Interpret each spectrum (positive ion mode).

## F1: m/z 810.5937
- 617.514=9999
- 599.505=8976
- 337.274=6666 C21H37O3+
- 184.073=3115
- 513.322=1485
- 339.291=880 C21H39O3+
- 335.251=721
- 420.354=538
- 263.268=532
- 624.516=492
- 605.463=323
- 550.482=308
- 550.502=308
Annotation: A weak lead: PC 36:1, C44H86NO8P, [M+Na]+. Another ion of the same compound would help confirm this. Estimated probability 0.63. Observed at 298 s.

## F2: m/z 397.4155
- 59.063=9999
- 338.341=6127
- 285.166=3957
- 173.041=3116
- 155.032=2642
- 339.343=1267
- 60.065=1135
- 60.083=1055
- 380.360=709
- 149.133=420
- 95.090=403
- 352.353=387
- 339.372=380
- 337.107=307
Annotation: C25H53N2O+; most likely C25H53N2O as [M]+. No structure assigned. Observed at 268 s.

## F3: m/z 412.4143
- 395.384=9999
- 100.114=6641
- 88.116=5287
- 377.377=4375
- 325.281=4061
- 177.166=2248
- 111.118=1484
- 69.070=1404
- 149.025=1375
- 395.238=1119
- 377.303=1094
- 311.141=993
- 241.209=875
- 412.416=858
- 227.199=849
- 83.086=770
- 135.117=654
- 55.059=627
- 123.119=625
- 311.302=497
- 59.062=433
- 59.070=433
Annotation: Best ion formula, uncertain: C26H54NO2+. This spectrum alone may not be enough to confirm it. Observed at 332 s.

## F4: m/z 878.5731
- 601.519=9999 C39H69O4+
- 878.571=1659 precursor
- 861.546=1332 C45H82O13P+ (loss of NH3)
Annotation: C45H85NO13P+; most likely C45H81O13P as [M+NH4]+. No structure assigned. Likely class: Glycerophospholipids. Estimated probability 0.95. Observed at 314 s.

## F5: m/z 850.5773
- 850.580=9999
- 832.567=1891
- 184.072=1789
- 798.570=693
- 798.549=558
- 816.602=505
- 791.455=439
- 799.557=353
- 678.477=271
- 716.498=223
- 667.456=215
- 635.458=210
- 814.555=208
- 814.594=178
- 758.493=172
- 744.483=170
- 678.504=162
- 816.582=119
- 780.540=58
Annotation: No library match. No confident formula. Neutral losses: H2O to 832.567, 2 H2O to 814.555. Observed at 223 s.

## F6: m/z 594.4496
- 594.451=9999 precursor
- 397.384=6201 C29H49+
- 184.075=1066 C12H10NO+
- 576.442=1032 C31H63NO6P+ (loss of H2O)
- 457.004=247
- 100.114=210
- 161.127=194
Annotation: Likely the lipid PC O-23:0 (C31H64NO7P, [M+H]+). Estimated probability 0.79. Observed at 282 s.

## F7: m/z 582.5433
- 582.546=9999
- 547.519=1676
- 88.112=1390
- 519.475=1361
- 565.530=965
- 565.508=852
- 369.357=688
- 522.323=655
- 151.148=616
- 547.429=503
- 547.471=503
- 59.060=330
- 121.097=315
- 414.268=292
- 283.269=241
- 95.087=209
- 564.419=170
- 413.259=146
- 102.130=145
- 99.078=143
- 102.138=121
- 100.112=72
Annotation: Best ion formula, uncertain: C36H72NO4+. Observed at 325 s.

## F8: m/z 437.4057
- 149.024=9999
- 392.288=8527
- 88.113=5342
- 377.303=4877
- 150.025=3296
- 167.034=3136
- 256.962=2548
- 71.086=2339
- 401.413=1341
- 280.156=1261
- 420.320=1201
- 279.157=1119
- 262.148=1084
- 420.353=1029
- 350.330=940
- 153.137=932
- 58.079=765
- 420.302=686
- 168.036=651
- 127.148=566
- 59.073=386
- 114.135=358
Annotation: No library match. No confident formula. Low-mass fragments fit 127.148 C9H19+, 88.113 C5H14N+, 71.086 C5H11+. Observed at 296 s.

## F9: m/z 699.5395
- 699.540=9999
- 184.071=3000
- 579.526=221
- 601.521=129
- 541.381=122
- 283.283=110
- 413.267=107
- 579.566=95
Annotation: Best ion formula, uncertain: C39H76N2O6P+. Another ion of the same compound would help confirm this. Observed at 285 s.

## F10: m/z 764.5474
- 337.273=9999 C21H37O3+
- 579.534=3117 C37H71O4+
- 747.519=3022 C40H76O10P+ (loss of NH3)
- 711.494=2042 C40H72O8P+ (loss of 2 H2O + NH3)
- 313.272=1604 C19H37O3+
- 623.512=1124
- 729.515=984
- 623.482=749 C37H68O5P+
- 575.512=720
- 339.282=615
- 311.257=605 C19H35O3+
- 729.493=579
Annotation: C40H79NO10P+; most likely C40H75O10P as [M+NH4]+. No structure assigned. Estimated probability 0.70. Observed at 303 s.

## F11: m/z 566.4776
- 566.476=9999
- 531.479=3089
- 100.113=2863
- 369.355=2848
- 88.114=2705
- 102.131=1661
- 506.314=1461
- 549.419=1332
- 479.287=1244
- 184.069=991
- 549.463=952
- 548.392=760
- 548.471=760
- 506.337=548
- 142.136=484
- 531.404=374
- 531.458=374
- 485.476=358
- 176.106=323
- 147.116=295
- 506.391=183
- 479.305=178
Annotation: Best ion formula, uncertain: C34H64NO5+. Observed at 252 s.

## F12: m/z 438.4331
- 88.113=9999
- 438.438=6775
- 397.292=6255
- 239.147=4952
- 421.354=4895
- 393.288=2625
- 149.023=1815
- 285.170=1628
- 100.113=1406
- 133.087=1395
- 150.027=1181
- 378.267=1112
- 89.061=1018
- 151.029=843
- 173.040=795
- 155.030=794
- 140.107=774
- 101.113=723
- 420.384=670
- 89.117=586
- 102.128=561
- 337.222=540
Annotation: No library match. No confident formula. Low-mass fragments fit 133.087 C6H13O3+, 102.128 C6H16N+, 100.113 C6H14N+, 88.113 C5H14N+. Observed at 259 s.

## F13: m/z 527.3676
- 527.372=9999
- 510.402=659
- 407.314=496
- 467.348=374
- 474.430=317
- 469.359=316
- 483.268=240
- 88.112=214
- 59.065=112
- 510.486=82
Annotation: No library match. No confident formula. Neutral losses: C2H4O2 to 467.348. Low-mass fragments fit 88.112 C5H14N+. Observed at 290 s.

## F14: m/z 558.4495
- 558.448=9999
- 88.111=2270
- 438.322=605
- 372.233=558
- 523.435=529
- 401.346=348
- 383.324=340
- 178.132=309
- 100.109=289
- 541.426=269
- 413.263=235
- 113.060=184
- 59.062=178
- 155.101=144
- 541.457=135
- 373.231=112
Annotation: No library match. No confident formula. Neutral losses: NH3 to 541.426. Low-mass fragments fit 88.111 C5H14N+. Observed at 320 s.

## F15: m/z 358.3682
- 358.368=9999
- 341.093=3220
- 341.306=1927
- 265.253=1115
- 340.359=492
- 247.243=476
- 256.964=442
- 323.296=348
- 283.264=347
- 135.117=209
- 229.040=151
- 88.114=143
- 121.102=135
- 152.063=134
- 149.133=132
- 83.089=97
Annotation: Best ion formula, uncertain: C22H48NO2+. This spectrum alone may not be enough to confirm it. Observed at 225 s.

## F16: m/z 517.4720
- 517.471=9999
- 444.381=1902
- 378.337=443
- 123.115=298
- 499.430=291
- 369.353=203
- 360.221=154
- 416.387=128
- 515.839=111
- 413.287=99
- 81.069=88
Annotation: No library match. Candidate ion formulas, none certain: C33H61N2O2+ 0.79. Top candidate: [M+H]+ of C33H60N2O2. If C33H61N2O2+: peaks explained: 444.381 C29H50NO2+, 416.387 C28H50NO+, 378.337 C24H44NO2+, 369.353 C27H45+, 81.069 C6H9+. Observed at 335 s.

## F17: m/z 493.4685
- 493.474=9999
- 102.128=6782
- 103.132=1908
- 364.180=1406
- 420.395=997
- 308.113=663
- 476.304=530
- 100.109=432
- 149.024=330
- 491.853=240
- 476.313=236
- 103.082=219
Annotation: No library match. Candidate ion formulas, none certain: C31H61N2O2+ 0.11. Low-mass fragments fit 102.128 C6H16N+. Observed at 331 s.

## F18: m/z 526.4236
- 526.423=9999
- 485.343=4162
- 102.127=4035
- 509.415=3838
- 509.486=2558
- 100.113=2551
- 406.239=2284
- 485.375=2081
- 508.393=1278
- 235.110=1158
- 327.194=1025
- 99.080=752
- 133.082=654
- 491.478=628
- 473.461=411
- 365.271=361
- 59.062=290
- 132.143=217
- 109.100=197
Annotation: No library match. No confident formula. Low-mass fragments fit 102.127 C6H16N+, 100.113 C6H14N+. Observed at 303 s.

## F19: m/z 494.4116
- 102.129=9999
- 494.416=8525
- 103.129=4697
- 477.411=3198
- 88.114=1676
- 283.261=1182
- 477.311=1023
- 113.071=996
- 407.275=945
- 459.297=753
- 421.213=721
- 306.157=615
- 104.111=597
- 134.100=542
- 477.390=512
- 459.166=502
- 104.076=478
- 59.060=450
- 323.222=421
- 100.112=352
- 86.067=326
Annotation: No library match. No confident formula. Low-mass fragments fit 113.071 C5H9N2O+, 102.129 C6H16N+. Observed at 210 s.

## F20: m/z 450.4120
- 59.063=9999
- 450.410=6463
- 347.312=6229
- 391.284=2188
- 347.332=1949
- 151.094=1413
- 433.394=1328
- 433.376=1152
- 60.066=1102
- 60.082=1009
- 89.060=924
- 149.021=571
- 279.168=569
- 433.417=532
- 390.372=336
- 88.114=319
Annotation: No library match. No confident formula. Low-mass fragments fit 89.060 C4H9O2+, 60.082 C3H10N+. Observed at 223 s.

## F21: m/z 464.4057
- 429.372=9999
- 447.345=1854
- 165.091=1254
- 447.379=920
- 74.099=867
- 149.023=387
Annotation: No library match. Candidate ion formulas, none certain: C29H54NO3+ 0.48. Observed at 330 s.

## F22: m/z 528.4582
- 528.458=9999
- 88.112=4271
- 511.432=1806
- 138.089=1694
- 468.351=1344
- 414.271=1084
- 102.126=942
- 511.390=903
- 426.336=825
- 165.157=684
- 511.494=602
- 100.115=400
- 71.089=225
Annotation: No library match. No confident formula. Neutral losses: NH3 to 511.432. Low-mass fragments fit 88.112 C5H14N+. Observed at 282 s.

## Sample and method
Organism or sample type: Mus musculus
Enos background: +/+
Health: diabetic
Material: plasma
Genotype: db/db
Study: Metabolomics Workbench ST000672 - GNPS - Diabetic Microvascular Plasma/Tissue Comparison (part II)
